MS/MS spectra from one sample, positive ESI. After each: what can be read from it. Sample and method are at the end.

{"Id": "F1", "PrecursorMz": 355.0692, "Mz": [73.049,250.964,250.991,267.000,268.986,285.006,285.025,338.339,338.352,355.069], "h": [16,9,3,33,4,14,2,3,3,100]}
Likely siloxane background ion. It comes off at 4.9 min.

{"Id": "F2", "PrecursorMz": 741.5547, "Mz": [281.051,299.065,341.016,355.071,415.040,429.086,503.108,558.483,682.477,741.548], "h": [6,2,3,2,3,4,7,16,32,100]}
C39H79N2NaO7P+; most likely C39H79N2O7P as [M+Na]+. No structure assigned. A better scan would help confirm this. It comes off at 5.6 min.

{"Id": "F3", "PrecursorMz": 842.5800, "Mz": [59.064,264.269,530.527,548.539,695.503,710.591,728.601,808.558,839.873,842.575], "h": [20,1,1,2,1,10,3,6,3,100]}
Tentative composition C50H76N5O6+. Another ion of the same compound would help confirm this. It comes off at 5.7 min.

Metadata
This injection: method: positive ion mode; run type: pooled QC
Project: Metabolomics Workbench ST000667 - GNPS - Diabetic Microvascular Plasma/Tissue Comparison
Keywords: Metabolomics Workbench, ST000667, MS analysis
